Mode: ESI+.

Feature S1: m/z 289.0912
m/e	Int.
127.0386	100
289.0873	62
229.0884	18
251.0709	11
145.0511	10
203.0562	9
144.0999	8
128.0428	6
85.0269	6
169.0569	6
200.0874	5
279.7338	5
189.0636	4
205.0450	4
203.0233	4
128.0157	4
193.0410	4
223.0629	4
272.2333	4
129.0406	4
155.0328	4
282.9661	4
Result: Precursor loses C6H10O5 to 127.0386. By mass alone: 145.0511 C7H5N4+. No confident formula. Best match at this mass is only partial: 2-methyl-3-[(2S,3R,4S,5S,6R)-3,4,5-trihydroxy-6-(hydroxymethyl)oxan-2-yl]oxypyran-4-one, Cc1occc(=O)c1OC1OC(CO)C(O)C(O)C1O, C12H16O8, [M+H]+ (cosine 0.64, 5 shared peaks). RT = 0.4 min

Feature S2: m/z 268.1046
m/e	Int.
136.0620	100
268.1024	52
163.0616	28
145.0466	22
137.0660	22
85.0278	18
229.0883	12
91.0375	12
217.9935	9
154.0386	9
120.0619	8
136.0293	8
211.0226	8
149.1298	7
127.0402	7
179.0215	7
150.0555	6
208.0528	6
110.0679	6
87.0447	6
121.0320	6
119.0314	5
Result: Precursor loses C5H8O4 to 136.0620. By mass alone: 136.0620 C5H6N5+, 87.0447 C4H7O2+, 85.0278 C4H5O2+. Candidate ion formulas, none certain: C10H14N5O4+ (43% of fragment height). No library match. RT = 0.4 min

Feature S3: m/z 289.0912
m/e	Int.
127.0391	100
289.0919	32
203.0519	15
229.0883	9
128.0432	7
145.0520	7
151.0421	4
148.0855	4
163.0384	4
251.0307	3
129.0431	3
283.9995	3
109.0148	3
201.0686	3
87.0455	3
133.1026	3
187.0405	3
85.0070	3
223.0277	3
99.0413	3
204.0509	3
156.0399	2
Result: The ion is C12H17O8+. A better scan would help confirm this. (p = 0.98). RT = 0.4 min.
Fragment ions: 127.0391 = C6H7O3+; 289.0919 = C12H17O8+ precursor

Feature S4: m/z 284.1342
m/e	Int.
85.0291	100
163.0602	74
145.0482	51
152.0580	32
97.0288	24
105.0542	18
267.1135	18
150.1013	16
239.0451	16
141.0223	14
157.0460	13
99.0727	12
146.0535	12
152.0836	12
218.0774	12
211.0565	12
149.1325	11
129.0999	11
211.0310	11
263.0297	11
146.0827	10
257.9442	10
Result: Best ion formula, uncertain: C10H22NO8+. RT = 0.4 min

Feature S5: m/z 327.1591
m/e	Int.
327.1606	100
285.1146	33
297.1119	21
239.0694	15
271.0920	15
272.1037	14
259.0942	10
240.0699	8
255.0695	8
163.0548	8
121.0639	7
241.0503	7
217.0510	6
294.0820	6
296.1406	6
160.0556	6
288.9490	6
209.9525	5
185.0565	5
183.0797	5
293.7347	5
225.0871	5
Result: Ion C20H23O4+, likely [M+H]+ of C20H22O4; structure open. RT = 0.4 min

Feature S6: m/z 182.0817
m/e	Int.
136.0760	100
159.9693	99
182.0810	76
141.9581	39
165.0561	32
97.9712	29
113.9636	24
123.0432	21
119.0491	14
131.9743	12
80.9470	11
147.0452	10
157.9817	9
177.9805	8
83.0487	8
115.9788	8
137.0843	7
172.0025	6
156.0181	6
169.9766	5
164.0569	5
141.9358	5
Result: Best structure, with high confidence: Tyrosine, NC(Cc1ccc(O)cc1)C(=O)O (C9H11NO3, [M+H]+). RT = 0.4 min

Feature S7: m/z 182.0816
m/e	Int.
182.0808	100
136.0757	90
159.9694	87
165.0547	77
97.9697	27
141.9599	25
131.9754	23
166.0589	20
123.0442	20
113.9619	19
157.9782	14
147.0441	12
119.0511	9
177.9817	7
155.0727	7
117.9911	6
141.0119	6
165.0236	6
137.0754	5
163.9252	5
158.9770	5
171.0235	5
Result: Best structure, with high confidence: Tyrosine, NC(Cc1ccc(O)cc1)C(=O)O (C9H11NO3, [M+H]+). RT = 0.4 min

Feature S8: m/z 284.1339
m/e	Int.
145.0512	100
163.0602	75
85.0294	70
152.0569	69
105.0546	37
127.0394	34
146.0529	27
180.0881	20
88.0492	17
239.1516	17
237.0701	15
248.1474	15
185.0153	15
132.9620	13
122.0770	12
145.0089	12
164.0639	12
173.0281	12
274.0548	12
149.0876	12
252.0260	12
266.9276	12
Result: Best ion formula, uncertain: C10H22NO8+. Another ion of the same compound would help confirm this. RT = 0.4 min

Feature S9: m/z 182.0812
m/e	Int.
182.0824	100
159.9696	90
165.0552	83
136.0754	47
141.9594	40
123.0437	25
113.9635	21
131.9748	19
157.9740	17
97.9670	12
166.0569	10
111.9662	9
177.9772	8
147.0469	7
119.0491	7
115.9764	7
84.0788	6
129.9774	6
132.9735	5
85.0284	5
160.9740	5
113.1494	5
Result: The ion is C9H12NO3+. RT = 0.5 min

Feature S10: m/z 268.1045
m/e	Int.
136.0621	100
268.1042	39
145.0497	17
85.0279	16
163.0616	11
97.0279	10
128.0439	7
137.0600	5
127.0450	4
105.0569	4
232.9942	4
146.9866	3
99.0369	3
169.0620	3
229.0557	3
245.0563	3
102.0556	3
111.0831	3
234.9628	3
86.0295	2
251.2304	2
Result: Tentatively Adenosine, Nc1ncnc2c1ncn2C1OC(CO)C(O)C1O or a related isomer (C10H13N5O4, [M+H]+). (p = 0.54). RT = 0.5 min.
Fragment ions: 85.0279 = C4H5O2+; 97.0279 = C5H5O2+; 136.0621 = C5H6N5+; 145.0497 = C6H9O4+; 163.0616 = C7H7N4O+; 268.1042 = C10H14N5O4+ precursor
Ranked candidates for C10H13N5O4 [M+H]+: Adenosine, Nc1ncnc2c1ncn2C1OC(CO)C(O)C1O (50%); something else (50%)

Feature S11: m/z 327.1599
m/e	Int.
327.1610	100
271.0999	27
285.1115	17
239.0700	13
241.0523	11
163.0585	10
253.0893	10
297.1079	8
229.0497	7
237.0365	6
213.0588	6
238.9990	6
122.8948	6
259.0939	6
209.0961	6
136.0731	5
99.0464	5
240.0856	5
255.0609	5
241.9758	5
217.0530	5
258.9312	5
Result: Ion C20H23O4+, likely [M+H]+ of C20H22O4; structure open. RT = 0.5 min

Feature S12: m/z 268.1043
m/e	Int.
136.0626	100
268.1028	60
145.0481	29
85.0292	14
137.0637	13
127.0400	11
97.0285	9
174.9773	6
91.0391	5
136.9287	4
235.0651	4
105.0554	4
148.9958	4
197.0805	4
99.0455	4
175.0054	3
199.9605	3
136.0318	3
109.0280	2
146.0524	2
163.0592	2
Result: Precursor loses C5H8O4 to 136.0626. By mass alone: 97.0285 C5H5O2+, 91.0391 C3H7O3+, 85.0292 C4H5O2+. No confident formula. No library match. RT = 0.5 min

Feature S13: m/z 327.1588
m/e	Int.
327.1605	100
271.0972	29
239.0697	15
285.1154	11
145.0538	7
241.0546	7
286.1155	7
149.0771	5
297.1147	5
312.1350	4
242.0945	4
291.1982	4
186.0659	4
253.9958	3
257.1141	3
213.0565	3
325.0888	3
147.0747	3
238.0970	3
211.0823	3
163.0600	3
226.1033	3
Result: Best ion formula, uncertain: C20H23O4+. RT = 0.5 min

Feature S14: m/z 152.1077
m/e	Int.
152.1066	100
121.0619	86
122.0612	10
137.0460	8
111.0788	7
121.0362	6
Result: The ion is C9H14NO+. A better scan would help confirm this. RT = 0.6 min

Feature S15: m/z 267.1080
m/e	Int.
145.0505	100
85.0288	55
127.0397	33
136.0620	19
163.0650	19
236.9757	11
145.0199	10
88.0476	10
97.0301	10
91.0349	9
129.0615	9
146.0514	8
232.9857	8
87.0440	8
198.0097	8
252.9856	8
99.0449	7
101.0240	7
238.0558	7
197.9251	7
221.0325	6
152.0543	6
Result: Best ion formula, uncertain: C10H19O8+. A better scan would help confirm this. (p = 0.80). RT = 0.6 min.
Fragment ions: 85.0288 = C4H5O2+; 87.0440 = C4H7O2+; 99.0449 = C5H7O2+; 101.0240 = C4H5O3+; 127.0397 = C6H7O3+; 145.0505 = C6H9O4+

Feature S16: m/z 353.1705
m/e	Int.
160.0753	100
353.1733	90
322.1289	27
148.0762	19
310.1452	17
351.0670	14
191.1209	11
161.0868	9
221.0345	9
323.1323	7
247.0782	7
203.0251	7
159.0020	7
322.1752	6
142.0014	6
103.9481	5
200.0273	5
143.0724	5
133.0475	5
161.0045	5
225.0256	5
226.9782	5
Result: Best ion formula, uncertain: C17H25N2O6+. (p = 0.58). RT = 0.6 min.
Fragment ions: 148.0762 = C9H10NO+; 160.0753 = C10H10NO+; 322.1289 = C16H20NO6+; 353.1733 = C17H25N2O6+ precursor

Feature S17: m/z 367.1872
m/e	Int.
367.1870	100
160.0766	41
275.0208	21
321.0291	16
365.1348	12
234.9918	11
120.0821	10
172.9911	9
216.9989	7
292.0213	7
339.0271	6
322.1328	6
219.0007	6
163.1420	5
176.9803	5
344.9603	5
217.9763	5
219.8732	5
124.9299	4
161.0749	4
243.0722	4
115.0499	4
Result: The ion is C18H27N2O6+. A better scan would help confirm this. RT = 0.6 min

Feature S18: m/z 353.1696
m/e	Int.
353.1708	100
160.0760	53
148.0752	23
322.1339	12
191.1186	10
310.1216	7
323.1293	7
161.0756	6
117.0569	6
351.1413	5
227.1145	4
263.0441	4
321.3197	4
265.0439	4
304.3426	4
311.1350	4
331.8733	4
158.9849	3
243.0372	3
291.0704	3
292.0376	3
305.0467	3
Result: Ion C17H25N2O6+, likely [M+H]+ of C17H24N2O6; structure open. A better scan would help confirm this. (p = 0.77). RT = 0.6 min.
Fragment ions: 117.0569 = C8H7N+•; 148.0752 = C9H10NO+; 160.0760 = C10H10NO+; 191.1186 = C11H15N2O+; 353.1708 = C17H25N2O6+ precursor
Ranked candidates for C17H24N2O6 [M+H]+: CNCCc1c[nH]c2ccc(OC3OC(CO)C(O)C(O)C3O)cc12 (44%); something else (56%)

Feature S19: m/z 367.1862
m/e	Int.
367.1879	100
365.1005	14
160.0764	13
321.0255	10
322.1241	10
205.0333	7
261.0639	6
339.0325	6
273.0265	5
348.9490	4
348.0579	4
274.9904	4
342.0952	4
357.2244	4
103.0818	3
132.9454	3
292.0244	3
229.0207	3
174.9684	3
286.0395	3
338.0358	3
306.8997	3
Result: The ion is C18H27N2O6+. A better scan would help confirm this. RT = 0.6 min

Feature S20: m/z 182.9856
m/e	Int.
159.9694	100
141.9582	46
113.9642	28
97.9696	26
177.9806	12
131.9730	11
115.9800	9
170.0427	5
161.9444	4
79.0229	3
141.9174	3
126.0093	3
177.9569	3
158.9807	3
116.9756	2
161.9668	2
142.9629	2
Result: Likely inorganic or metal-containing ion. (p = 0.80). RT = 0.7 min

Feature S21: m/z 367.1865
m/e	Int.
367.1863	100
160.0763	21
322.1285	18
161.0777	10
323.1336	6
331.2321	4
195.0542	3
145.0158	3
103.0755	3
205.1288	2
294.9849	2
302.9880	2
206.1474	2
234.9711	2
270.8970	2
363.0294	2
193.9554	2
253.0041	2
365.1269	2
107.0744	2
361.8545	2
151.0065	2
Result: Best ion formula, uncertain: C18H27N2O6+. (p = 0.58). RT = 0.7 min.
Fragment ions: 103.0755 = C5H11O2+; 160.0763 = C10H10NO+; 322.1285 = C16H20NO6+; 367.1863 = C18H27N2O6+ precursor
Ranked candidates for C18H26N2O6 [M+H]+: CN(C)CCc1c[nH]c2ccc(OC3OC(CO)C(O)C(O)C3O)cc12 (14%); something else (86%)

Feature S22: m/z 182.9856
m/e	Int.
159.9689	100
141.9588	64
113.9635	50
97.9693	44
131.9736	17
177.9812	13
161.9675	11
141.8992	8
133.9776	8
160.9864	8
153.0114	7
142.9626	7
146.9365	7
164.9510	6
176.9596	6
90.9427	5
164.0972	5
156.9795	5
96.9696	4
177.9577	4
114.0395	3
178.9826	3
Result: Likely inorganic or metal-containing ion. (p = 0.80). RT = 0.7 min

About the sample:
Source: Citrus sinensis
Acquired on: maXis 4G
Preparation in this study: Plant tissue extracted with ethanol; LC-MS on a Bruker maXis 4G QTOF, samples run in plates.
Sample: strain: Valencia; genotype: rootstock: Swingle; material: Budwood; hlb disease rating: 4; health: Sick
Data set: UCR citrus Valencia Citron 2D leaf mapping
